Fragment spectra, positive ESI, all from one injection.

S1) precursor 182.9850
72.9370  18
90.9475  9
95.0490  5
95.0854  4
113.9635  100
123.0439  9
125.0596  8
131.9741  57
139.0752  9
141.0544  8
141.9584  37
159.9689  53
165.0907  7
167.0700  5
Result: Likely iron adduct ion: FeC5H7N2O2+. A better scan would help confirm this. Estimated probability 0.92. Eluted at 0.2 min.

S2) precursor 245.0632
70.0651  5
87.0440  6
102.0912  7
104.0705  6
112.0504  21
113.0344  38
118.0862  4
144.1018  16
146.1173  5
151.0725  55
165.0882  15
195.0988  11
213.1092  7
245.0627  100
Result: Ion formula probably C8H14NaO7+. Another ion of the same compound would help confirm this. Eluted at 0.3 min.

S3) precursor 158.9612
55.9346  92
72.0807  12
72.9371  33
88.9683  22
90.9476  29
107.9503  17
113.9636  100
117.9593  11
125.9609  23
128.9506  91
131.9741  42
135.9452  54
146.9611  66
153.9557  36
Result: Likely inorganic or metal-containing ion. Estimated probability 0.80. Eluted at 0.2 min.

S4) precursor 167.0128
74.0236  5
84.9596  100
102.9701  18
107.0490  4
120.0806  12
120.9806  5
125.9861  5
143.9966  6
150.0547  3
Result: Likely calcium adduct ion: CaC5H7N2O2+. Estimated probability 0.86. Eluted at 0.3 min.

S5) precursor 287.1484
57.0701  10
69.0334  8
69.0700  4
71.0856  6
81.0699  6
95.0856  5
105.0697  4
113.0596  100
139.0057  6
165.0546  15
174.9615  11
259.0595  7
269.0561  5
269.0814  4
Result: [M+H]+ of C14H22O6; best candidate, uncertain: C=C(C)C(=O)OCCOCCOCCOC(=O)C(=C)C. Estimated probability 0.56. Eluted at 0.2 min.
Chance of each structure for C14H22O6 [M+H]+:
- C=C(C)C(=O)OCCOCCOCCOC(=O)C(=C)C: 0.56
- none of these: 0.44
Assigned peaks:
- 113.0596 = C6H9O2+
- 95.0856 = C7H11+
- 81.0699 = C6H9+
- 71.0856 = C5H11+
- 69.0700 = C5H9+
- 69.0334 = C4H5O+
- 57.0701 = C4H9+

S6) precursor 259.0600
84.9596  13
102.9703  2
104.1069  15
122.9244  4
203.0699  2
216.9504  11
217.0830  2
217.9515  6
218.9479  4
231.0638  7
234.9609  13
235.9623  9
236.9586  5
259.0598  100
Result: Composition C14H11O5+; not identified further. A better scan would help confirm this. Eluted at 0.2 min.

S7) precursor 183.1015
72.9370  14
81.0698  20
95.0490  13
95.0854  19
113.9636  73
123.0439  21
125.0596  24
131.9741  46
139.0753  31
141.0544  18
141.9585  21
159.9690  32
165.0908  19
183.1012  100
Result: Likely formula C10H14O3 ([M+H]+, ion C10H15O3+). Estimated probability 0.78. Eluted at 0.1 min.
Chance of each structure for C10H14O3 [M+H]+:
- Ramulosin, CC1CC2CCCC(O)=C2C(=O)O1: 0.10
- none of these: 0.90
Assigned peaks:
- 183.1012 = precursor
- 165.0908 = C10H13O2+
- 141.0544 = C7H9O3+
- 139.0753 = C8H11O2+
- 125.0596 = C7H9O2+
- 123.0439 = C7H7O2+
- 95.0854 = C7H11+
- 95.0490 = C6H7O+
- 81.0698 = C6H9+

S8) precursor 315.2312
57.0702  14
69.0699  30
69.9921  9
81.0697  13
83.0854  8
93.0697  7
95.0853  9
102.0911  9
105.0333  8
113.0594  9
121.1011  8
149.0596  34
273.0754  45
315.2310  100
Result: Composition C21H31O2+; not identified further. A better scan would help confirm this. Estimated probability 0.92. Eluted at 0.2 min.
Chance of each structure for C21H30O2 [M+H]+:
- Cannabichromene, CCCCCc1cc(O)c2c(c1)OC(C)(CCC=C(C)C)C=C2: 0.17
- none of these: 0.83
Assigned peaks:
- 315.2310 = precursor
- 149.0596 = C9H9O2+
- 113.0594 = C6H9O2+
- 105.0333 = C7H5O+
- 95.0853 = C7H11+
- 93.0697 = C7H9+
- 83.0854 = C6H11+
- 81.0697 = C6H9+
- 69.0699 = C5H9+
- 57.0702 = C4H9+

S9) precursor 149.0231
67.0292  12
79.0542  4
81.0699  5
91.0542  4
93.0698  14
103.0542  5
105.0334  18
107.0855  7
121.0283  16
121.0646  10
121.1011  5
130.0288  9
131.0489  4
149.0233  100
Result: Composition C8H5O3+; not identified further. Eluted at 0.1 min.

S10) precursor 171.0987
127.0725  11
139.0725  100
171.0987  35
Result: Likely 2-N-(methoxymethyl)-1,3,5-triazine-2,4,6-triamine, COCNc1nc(N)nc(N)n1 (C5H10N6O, [M+H]+). Class: Triazines. Estimated probability 0.73. Eluted at 0.3 min.
Chance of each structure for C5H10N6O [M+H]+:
- 2-N-(methoxymethyl)-1,3,5-triazine-2,4,6-triamine, COCNc1nc(N)nc(N)n1: 0.73
- none of these: 0.27

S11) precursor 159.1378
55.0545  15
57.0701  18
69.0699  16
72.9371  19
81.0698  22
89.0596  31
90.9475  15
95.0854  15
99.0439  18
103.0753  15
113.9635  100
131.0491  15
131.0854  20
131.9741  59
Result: Likely formula C9H18O2 ([M+H]+, ion C9H19O2+). Eluted at 0.2 min.

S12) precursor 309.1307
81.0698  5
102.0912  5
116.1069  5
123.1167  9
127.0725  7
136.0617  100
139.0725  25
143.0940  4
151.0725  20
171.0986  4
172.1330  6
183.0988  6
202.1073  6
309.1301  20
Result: [M+H]+ of C12H16N6O4; a weak lead is NECA, CCNC(=O)C1OC(n2cnc3c(N)ncnc32)C(O)C1O or something close to it. Estimated probability 0.56. Eluted at 0.2 min.
Chance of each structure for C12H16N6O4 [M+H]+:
- NECA, CCNC(=O)C1OC(n2cnc3c(N)ncnc32)C(O)C1O: 0.34
- none of these: 0.66
Assigned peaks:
- 309.1301 = precursor
- 183.0988 = C6H11N6O+
- 136.0617 = C5H6N5+
- 116.1069 = C6H14NO+
- 102.0912 = C5H12NO+
- 81.0698 = C6H9+

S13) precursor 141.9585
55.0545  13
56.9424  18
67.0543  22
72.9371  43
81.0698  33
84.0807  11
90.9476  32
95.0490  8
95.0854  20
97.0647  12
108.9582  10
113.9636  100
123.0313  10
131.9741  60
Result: Likely iron adduct ion: FeC3H4NO2+. Estimated probability 0.97. Eluted at 0.1 min.

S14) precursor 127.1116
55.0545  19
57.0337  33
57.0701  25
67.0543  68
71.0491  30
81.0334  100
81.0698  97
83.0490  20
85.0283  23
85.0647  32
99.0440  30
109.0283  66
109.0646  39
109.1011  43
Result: Likely formula C8H14O ([M+H]+, ion C8H15O+). Estimated probability 0.98. Eluted at 0.1 min.
Assigned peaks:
- 109.1011 = C8H13+
- 85.0647 = C5H9O+
- 83.0490 = C5H7O+
- 81.0698 = C6H9+
- 71.0491 = C4H7O+
- 67.0543 = C5H7+
- 57.0701 = C4H9+
- 57.0337 = C3H5O+
- 55.0545 = C4H7+

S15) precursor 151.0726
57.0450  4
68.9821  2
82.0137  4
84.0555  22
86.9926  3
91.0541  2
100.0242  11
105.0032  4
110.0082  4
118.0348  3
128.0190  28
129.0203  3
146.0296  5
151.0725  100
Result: Small ions: 84.0555 C3H6N3+, 57.0450 C2H5N2+. Formula: undetermined. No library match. Eluted at 0.3 min.

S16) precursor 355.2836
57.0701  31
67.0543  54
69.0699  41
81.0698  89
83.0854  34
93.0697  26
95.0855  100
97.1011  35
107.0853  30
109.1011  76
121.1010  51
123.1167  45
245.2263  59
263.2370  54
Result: Likely formula C21H38O4 ([M+H]+, ion C21H39O4+). Estimated probability 0.97. Eluted at 0.1 min.
Assigned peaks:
- 263.2370 = C18H31O+
- 245.2263 = C18H29+
- 109.1011 = C8H13+
- 107.0853 = C8H11+
- 97.1011 = C7H13+
- 95.0855 = C7H11+
- 93.0697 = C7H9+
- 83.0854 = C6H11+
- 81.0698 = C6H9+
- 69.0699 = C5H9+
- 67.0543 = C5H7+
- 57.0701 = C4H9+

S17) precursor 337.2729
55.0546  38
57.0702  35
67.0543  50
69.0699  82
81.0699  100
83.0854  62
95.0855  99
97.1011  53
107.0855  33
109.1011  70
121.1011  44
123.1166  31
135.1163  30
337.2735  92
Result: Tentatively the lipid MG 18:2 (C21H38O4, [M+H-H2O]+). Estimated probability 0.70. Eluted at 0.2 min.
Assigned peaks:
- 337.2735 = precursor
- 135.1163 = C10H15+
- 109.1011 = C8H13+
- 107.0855 = C8H11+
- 97.1011 = C7H13+
- 95.0855 = C7H11+
- 83.0854 = C6H11+
- 81.0699 = C6H9+
- 69.0699 = C5H9+
- 67.0543 = C5H7+
- 57.0702 = C4H9+
- 55.0546 = C4H7+

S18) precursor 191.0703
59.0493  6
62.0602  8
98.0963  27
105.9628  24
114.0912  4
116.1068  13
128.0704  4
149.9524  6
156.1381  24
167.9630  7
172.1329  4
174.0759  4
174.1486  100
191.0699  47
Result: Ion formula probably C11H11O3+. A better scan would help confirm this. Much of the strong signal is not assigned to this ion. Eluted at 0.3 min.

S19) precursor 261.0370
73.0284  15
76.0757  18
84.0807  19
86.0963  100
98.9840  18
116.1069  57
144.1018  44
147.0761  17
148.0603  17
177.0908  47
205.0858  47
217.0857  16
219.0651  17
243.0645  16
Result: Losses from the precursor: C6H10O5 to 98.9840. Small ions: 84.0807 C5H10N+, 76.0757 C3H10NO+, 73.0284 C3H5O2+. Possible markers: 84.0807 (lysine or pipecolate immonium). Formula: undetermined. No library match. Eluted at 0.3 min.

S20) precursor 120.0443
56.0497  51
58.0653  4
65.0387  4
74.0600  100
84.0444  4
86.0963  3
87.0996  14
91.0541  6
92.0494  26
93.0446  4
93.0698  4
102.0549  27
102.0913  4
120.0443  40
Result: Composition C7H6NO+; not identified further. Eluted at 0.2 min.

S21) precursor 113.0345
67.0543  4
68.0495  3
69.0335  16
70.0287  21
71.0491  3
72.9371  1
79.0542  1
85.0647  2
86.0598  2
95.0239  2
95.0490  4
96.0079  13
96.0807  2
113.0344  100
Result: Likely Uracil, O=c1cc[nH]c(=O)[nH]1 (C4H4N2O2, [M+H]+). Class: Diazines. Estimated probability 0.78. Eluted at 0.3 min.
Chance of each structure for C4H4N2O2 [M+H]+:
- Uracil, O=c1cc[nH]c(=O)[nH]1: 0.78
- none of these: 0.22
Assigned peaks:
- 113.0344 = precursor
- 96.0079 = C4H2NO2+
- 95.0239 = C4H3N2O+
- 70.0287 = C3H4NO+

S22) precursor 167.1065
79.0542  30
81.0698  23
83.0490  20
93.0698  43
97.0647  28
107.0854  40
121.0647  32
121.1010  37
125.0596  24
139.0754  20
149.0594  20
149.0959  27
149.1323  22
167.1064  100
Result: Losses from the precursor: H2O to 149.0959, C3H6 to 125.0596, C2H6O to 121.0647, C2H4O2 to 107.0854. Small ions: 149.0959 C10H13O+, 139.0754 C8H11O2+, 125.0596 C7H9O2+, 121.0647 C8H9O+, 107.0854 C8H11+, 97.0647 C6H9O+, 93.0698 C7H9+, 83.0490 C5H7O+, 81.0698 C6H9+, 79.0542 C6H7+. Formula: undetermined. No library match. Eluted at 0.2 min.

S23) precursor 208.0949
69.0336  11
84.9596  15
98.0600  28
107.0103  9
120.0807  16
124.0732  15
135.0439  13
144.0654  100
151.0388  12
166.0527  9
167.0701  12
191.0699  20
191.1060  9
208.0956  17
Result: Ion formula probably C9H15NNaO3+. Another ion of the same compound would help confirm this. Estimated probability 0.55. Eluted at 0.3 min.
Assigned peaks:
- 208.0956 = precursor
- 167.0701 = C9H11O3+
- 144.0654 = C6H10NO3+
- 135.0439 = C8H7O2+
- 124.0732 = C5H11NNaO+
- 120.0807 = C8H10N+
- 107.0103 = C4H4NaO2+
- 98.0600 = C5H8NO+
- 69.0336 = C4H5O+

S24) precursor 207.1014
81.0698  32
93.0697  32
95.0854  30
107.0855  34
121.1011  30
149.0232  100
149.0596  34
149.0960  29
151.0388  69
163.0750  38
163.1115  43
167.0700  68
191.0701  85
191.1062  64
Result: Losses from the precursor: CO2 to 163.1115, C4H8 to 151.0388. Tentative formulas, best first: C12H15O3+ (96% of fragment height). If C12H15O3+: peaks explained: 191.0701 C11H11O3+, 167.0700 C9H11O3+, 163.1115 C11H15O+, 163.0750 C10H11O2+, 151.0388 C8H7O3+, 149.0960 C10H13O+, 149.0596 C9H9O2+, 149.0232 C8H5O3+, 107.0855 C8H11+, 95.0854 C7H11+, 93.0697 C7H9+, 81.0698 C6H9+. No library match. Eluted at 0.1 min.

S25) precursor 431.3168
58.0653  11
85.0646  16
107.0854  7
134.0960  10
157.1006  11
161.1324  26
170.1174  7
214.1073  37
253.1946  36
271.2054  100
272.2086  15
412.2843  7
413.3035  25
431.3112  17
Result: Ion formula probably C27H43O4+. A better scan would help confirm this. Estimated probability 0.58. Eluted at 0.2 min.
Assigned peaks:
- 431.3112 = precursor
- 413.3035 = C27H41O3+
- 271.2054 = C19H27O+
- 253.1946 = C19H25+
- 161.1324 = C12H17+
- 157.1006 = C12H13+
- 107.0854 = C8H11+
- 85.0646 = C5H9O+

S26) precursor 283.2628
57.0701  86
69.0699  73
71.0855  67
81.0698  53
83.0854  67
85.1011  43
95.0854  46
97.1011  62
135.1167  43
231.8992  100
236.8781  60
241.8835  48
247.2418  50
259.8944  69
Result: Composition C18H35O2+; not identified further. Estimated probability 1.00. Eluted at 0.2 min.
Assigned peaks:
- 247.2418 = C18H31+
- 135.1167 = C10H15+
- 97.1011 = C7H13+
- 95.0854 = C7H11+
- 85.1011 = C6H13+
- 83.0854 = C6H11+
- 81.0698 = C6H9+
- 71.0855 = C5H11+
- 69.0699 = C5H9+
- 57.0701 = C4H9+

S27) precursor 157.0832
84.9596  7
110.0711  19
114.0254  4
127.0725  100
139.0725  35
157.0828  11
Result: [M+H]+ of C4H8N6O; best candidate, uncertain: [(4,6-diamino-1,3,5-triazin-2-yl)amino]methanol, Nc1nc(N)nc(NCO)n1. Estimated probability 0.59. Eluted at 0.3 min.
Chance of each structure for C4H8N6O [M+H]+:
- [(4,6-diamino-1,3,5-triazin-2-yl)amino]methanol, Nc1nc(N)nc(NCO)n1: 0.59
- none of these: 0.41

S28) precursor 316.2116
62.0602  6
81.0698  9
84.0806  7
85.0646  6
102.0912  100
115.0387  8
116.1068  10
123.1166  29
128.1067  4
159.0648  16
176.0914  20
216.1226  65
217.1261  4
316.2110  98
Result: [M+H]+ of C16H29NO5; best candidate, uncertain: COC(=O)CCC(=O)OCCN1C(C)(C)CC(O)CC1(C)C. Class: Fatty Acyls. Estimated probability 0.61. Eluted at 0.2 min.
Chance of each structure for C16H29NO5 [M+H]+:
- COC(=O)CCC(=O)OCCN1C(C)(C)CC(O)CC1(C)C: 0.61
- C=C(CC(=O)OC)OOCCN1C(C)(C)CC(O)CC1(C)C: 0.07
- COC(=O)CCC(=O)OCCN1C(C)(C)CCC(O)C1(C)C: 0.05
- none of these: 0.27
Assigned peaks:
- 316.2110 = precursor
- 216.1226 = C10H18NO4+
- 176.0914 = C7H14NO4+
- 159.0648 = C7H11O4+
- 128.1067 = C7H14NO+
- 116.1068 = C6H14NO+
- 115.0387 = C5H7O3+
- 102.0912 = C5H12NO+
- 85.0646 = C5H9O+
- 84.0806 = C5H10N+
- 81.0698 = C6H9+
- 62.0602 = C2H8NO+

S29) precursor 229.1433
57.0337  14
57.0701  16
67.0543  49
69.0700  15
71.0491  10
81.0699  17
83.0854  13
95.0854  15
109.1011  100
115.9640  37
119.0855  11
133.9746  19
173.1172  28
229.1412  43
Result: Likely formula C12H20O4 ([M+H]+, ion C12H21O4+). Estimated probability 0.81. Eluted at 0.2 min.
Assigned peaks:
- 229.1412 = precursor
- 173.1172 = C9H17O3+
- 119.0855 = C9H11+
- 109.1011 = C8H13+
- 95.0854 = C7H11+
- 83.0854 = C6H11+
- 81.0699 = C6H9+
- 71.0491 = C4H7O+
- 69.0700 = C5H9+
- 67.0543 = C5H7+
- 57.0701 = C4H9+
- 57.0337 = C3H5O+

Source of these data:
Organism: Alternaria
Mass spectrometer: Q Exactive
Preparation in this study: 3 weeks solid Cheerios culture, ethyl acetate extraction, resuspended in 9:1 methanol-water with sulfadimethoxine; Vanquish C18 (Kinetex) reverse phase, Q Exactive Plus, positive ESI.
Time: 3 weeks
Method: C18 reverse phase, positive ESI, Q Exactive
Material: fungal culture extract
Extract: ethyl acetate
Data set: Chemical and Genetic Fungal Diversity
